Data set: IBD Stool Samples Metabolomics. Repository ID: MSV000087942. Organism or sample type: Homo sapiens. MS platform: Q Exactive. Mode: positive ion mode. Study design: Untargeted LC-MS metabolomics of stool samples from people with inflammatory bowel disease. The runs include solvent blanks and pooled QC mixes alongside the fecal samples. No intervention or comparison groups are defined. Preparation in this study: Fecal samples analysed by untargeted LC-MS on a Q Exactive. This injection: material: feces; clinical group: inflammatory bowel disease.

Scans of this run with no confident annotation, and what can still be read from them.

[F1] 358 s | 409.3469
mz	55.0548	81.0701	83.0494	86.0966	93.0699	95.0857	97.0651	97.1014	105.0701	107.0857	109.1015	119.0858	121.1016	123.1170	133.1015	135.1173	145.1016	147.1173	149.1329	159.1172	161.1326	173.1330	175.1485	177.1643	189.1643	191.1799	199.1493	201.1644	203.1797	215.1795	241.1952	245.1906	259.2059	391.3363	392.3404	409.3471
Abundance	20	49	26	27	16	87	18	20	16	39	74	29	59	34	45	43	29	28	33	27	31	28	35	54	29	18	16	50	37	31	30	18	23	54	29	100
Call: Losses from the precursor: H2O to 391.3363. Fragments with one fitting formula: 173.1330 C13H17+, 161.1326 C12H17+, 159.1172 C12H15+, 149.1329 C11H17+, 147.1173 C11H15+, 145.1016 C11H13+, 135.1173 C10H15+, 133.1015 C10H13+, 123.1170 C9H15+, 121.1016 C9H13+, 119.0858 C9H11+, 109.1015 C8H13+, 107.0857 C8H11+, 105.0701 C8H9+, 97.1014 C7H13+, 97.0651 C6H9O+, 95.0857 C7H11+, 93.0699 C7H9+, 86.0966 C5H12N+, 83.0494 C5H7O+, 81.0701 C6H9+, 55.0548 C4H7+. Possible markers: 86.0966 (leucine or isoleucine immonium).

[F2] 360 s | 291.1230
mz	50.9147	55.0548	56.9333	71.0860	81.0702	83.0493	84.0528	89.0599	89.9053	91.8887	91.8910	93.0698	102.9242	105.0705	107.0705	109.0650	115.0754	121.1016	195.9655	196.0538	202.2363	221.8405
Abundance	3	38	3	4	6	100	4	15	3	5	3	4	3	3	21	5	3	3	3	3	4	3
ion	-	C4H7+	-	C5H11+	C6H9+	C5H7O+	-	C4H9O2+	-	-	-	-	-	-	C4H11O3+	C7H9O+	-	-	-	-	-	-
Call: Best ion formula, uncertain: C16H19O5+.

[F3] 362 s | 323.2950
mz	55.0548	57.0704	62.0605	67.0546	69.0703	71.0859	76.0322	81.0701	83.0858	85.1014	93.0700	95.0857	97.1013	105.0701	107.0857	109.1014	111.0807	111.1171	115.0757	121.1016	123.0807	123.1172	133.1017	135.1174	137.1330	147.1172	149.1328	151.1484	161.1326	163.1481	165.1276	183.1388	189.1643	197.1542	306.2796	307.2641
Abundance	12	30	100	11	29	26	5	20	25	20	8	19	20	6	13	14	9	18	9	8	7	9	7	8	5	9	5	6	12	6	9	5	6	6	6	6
ion	C4H7+	C4H9+	-	C5H7+	C5H9+	C5H11+	-	C6H9+	C6H11+	C6H13+	C7H9+	C7H11+	C7H13+	C8H9+	C8H11+	C8H13+	C7H11O+	C8H15+	C6H11O2+	C9H13+	C8H11O+	C9H15+	C10H13+	C10H15+	C10H17+	C11H15+	C11H17+	C11H19+	C12H17+	C12H19+	C11H17O+	C11H19O2+	-	C12H21O2+	-	C20H35O2+
Call: The ion is C21H39O2+. Class: Fatty Acyls.

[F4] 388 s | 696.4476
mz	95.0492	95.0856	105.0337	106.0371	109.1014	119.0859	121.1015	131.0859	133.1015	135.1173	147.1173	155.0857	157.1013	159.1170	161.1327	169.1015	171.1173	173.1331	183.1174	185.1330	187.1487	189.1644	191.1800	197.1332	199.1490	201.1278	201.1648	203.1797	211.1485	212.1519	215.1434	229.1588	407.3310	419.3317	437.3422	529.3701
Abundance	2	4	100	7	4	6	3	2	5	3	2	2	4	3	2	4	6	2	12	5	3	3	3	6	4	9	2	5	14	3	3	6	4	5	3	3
ion	-	C7H11+	C7H5O+	-	-	C9H11+	-	-	C10H13+	-	-	-	-	-	-	-	C13H15+	-	C14H15+	C14H17+	-	-	-	C15H17+	C15H19+	C14H17O+	-	C15H23+	C16H19+	-	-	C16H21O+	C29H43O+	C30H43O+	-	-
Call: Best ion formula, uncertain: C39H63NNaO8+. This ion alone may not settle the call.

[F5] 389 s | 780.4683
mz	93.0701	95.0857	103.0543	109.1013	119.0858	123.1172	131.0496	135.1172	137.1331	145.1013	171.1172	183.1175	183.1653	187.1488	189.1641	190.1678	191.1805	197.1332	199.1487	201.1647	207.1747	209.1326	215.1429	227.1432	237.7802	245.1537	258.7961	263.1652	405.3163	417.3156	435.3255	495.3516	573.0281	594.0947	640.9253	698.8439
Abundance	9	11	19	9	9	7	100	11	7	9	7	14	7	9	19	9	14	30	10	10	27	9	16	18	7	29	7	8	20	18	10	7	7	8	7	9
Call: Fragments with one fitting formula: 171.1172 C13H15+, 145.1013 C11H13+, 137.1331 C10H17+, 135.1172 C10H15+, 123.1172 C9H15+, 119.0858 C9H11+, 109.1013 C8H13+, 103.0543 C8H7+, 95.0857 C7H11+, 93.0701 C7H9+.

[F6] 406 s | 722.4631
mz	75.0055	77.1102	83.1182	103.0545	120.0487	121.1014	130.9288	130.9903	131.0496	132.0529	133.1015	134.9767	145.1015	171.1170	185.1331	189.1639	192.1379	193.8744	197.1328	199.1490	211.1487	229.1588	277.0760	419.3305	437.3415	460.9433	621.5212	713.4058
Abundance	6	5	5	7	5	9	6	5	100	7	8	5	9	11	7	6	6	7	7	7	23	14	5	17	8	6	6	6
ion	-	-	-	C8H7+	-	C9H13+	-	-	C9H7O+	-	C10H13+	-	C11H13+	C13H15+	C14H17+	C14H21+	C12H18NO+	-	C15H17+	C15H19+	C16H19+	C16H21O+	-	C30H43O+	C30H45O2+	-	-	-
Call: Best ion formula, uncertain: C43H64NO8+.

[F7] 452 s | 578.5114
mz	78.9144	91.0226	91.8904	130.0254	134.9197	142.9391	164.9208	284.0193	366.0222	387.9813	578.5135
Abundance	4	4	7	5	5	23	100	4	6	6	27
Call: The ion is C34H69NNaO4+. This ion alone may not settle the call. Much of the strong signal is not assigned to this ion.

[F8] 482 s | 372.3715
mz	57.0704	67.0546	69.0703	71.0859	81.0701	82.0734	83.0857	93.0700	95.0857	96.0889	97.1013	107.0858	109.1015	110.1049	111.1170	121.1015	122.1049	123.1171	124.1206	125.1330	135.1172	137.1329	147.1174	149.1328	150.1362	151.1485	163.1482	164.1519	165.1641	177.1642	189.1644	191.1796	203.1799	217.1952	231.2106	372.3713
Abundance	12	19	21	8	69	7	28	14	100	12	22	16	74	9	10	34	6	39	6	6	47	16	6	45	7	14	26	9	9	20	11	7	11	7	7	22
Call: Fragments with one fitting formula: 165.1641 C12H21+, 163.1482 C12H19+, 151.1485 C11H19+, 149.1328 C11H17+, 147.1174 C11H15+, 137.1329 C10H17+, 135.1172 C10H15+, 125.1330 C9H17+, 123.1171 C9H15+, 121.1015 C9H13+, 111.1170 C8H15+, 109.1015 C8H13+, 107.0858 C8H11+, 97.1013 C7H13+, 95.0857 C7H11+, 93.0700 C7H9+, 83.0857 C6H11+, 81.0701 C6H9+, 71.0859 C5H11+, 69.0703 C5H9+, 67.0546 C5H7+, 57.0704 C4H9+.

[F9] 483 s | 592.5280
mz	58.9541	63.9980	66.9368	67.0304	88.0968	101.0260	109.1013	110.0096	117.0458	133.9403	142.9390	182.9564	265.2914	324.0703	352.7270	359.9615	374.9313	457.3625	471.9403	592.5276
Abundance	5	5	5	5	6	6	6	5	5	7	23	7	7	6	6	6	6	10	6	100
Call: The ion is C35H71NNaO4+. This ion alone may not settle the call.
